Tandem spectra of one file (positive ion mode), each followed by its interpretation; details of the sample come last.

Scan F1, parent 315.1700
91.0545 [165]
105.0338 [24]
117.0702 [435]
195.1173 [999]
By mass alone: 117.0702 C9H9+, 91.0545 C7H7+. Formula: undetermined. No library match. RT 1070 s.

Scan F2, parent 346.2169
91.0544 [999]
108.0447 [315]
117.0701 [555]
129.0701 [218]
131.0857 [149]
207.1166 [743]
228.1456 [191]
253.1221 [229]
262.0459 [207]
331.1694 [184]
Ion formula probably C24H28NO+. Confidence 0.60. RT 1071 s.
Peak assignments: m/z 91.0544 C7H7+; m/z 108.0447 C6H6NO+; m/z 117.0701 C9H9+; m/z 129.0701 C10H9+; m/z 131.0857 C10H11+; m/z 207.1166 C16H15+ (loss of C8H13NO)

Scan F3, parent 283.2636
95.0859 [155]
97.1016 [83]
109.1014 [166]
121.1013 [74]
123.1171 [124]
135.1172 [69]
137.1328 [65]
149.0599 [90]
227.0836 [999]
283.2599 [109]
C18H35O2+; most likely C18H34O2 as [M+H]+. No structure assigned. RT 1073 s.

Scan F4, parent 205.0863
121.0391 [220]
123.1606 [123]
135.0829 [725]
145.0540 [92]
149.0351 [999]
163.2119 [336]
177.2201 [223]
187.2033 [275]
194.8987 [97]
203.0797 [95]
Ion formula probably C12H13O3+. A better scan would help confirm this. Much of the strong signal is not assigned to this ion. RT 1077 s.

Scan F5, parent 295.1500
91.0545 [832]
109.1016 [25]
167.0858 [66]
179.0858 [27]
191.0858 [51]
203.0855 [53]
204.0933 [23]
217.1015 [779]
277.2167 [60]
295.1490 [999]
Ion formula probably C23H19+. Confidence 0.69. RT 1078 s.
Peak assignments: m/z 91.0545 C7H7+; m/z 167.0858 C13H11+ (loss of C10H8); m/z 191.0858 C15H11+ (loss of C8H8); m/z 203.0855 C16H11+ (loss of C7H8); m/z 217.1015 C17H13+ (loss of C6H6); m/z 295.1490 C23H19+ precursor

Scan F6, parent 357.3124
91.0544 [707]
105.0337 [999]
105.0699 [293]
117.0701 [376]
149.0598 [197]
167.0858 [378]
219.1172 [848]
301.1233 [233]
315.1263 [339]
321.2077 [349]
Ion formula probably C20H41N2O3+. This spectrum alone may not be enough to confirm it. Confidence 0.56. RT 1082 s.
Possible structures for C20H40N2O3 [M+H]+ (probability): 0.18 carboxymethyl-dimethyl-[3-(tridecanoylamino)propyl]azanium, CCCCCCCCCCCCC(=O)NCCC[N+](C)(C)CC(=O)[O-]; 0.12 2,5-diaminopentanoic acid pentadecanoic acid, CCCCCCCCCCCCCCC(=O)NC(CCCN)C(=O)O; 0.70 not listed
Peak assignments: m/z 91.0544 C7H7+; m/z 105.0337 C7H5O+; m/z 105.0699 C8H9+; m/z 117.0701 C9H9+; m/z 149.0598 C9H9O2+

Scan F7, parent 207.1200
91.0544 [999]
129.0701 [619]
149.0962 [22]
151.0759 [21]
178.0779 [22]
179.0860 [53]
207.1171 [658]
Tentative formulas, best first: C13H19S+, score 0.64. If C13H19S+: main product ions: 129.0701 C10H9+, 91.0544 C7H7+. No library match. RT 1095 s.

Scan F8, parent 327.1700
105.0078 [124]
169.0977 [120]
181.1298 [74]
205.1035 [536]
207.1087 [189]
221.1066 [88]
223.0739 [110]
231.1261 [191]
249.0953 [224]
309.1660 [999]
C19H23N2O3+; most likely C19H22N2O3 as [M+H]+. No structure assigned. Much of the strong signal is not assigned to this ion. RT 1097 s.

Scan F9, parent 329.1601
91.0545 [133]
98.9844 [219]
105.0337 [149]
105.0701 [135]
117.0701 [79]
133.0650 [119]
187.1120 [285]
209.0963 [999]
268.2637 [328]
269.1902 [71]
Ion formula probably C16H25O7+. This spectrum alone may not be enough to confirm it. Confidence 0.70. RT 1104 s.
Peak assignments: m/z 91.0545 C7H7+; m/z 105.0337 C7H5O+; m/z 105.0701 C8H9+; m/z 117.0701 C9H9+; m/z 133.0650 C9H9O+ (loss of C7H16O6); m/z 187.1120 C13H15O+ (loss of C3H10O6); m/z 209.0963 C15H13O+ (loss of CH12O6)

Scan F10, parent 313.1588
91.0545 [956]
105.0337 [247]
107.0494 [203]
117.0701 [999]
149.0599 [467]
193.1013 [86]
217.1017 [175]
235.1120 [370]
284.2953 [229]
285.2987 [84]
C23H21O+; most likely C23H20O as [M+H]+. No structure assigned. Confidence 0.78. RT 1114 s.
Peak assignments: m/z 91.0545 C7H7+; m/z 105.0337 C7H5O+; m/z 107.0494 C7H7O+; m/z 117.0701 C9H9+ (loss of C14H12O); m/z 193.1013 C15H13+ (loss of C8H8O); m/z 217.1017 C17H13+ (loss of C6H8O); m/z 235.1120 C17H15O+ (loss of C6H6)

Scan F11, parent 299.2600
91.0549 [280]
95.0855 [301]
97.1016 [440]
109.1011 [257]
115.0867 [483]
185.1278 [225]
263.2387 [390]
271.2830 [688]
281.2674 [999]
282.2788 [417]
Mass differences fit 2 H2O to 263.2387. By mass alone: 97.1016 C7H13+, 95.0855 C7H11+, 91.0549 C7H7+. Formula: undetermined. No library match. RT 1118 s.

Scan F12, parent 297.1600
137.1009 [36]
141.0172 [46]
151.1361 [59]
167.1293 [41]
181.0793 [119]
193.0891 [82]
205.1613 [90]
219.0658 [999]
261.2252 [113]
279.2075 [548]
Ion formula probably C18H21N2O2+. RT 1125 s.

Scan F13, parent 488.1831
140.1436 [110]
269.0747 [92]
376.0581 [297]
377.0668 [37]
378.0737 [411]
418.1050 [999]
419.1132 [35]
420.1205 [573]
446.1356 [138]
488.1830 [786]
Mass differences fit C3H6 to 446.1356, C5H8 to 420.1205. By mass alone: 140.1436 C9H18N+. Formula: undetermined. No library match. RT 1132 s.

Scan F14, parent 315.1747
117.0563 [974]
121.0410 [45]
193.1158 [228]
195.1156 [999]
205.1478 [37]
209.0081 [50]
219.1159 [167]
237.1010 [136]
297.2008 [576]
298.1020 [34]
Ion formula probably C23H23O+. A better scan would help confirm this. Much of the strong signal is not assigned to this ion. RT 1136 s.

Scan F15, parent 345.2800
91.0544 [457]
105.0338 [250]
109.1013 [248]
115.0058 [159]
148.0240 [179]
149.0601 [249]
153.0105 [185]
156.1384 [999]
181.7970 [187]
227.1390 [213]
By mass alone: 109.1013 C8H13+, 91.0544 C7H7+. Formula: undetermined. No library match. RT 1143 s.

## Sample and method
Species: Homo sapiens
Mass spectrometer: LTQ Orbitrap Velos
Study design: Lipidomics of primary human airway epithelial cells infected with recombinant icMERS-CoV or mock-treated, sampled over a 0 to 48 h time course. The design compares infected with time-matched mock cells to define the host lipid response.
Material: primary human airway epithelial cells
Treatment: mock infection
Extract: MPLEx chloroform/methanol, lipid phase
Method: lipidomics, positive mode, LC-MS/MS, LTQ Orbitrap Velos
Time: 0 h
Project: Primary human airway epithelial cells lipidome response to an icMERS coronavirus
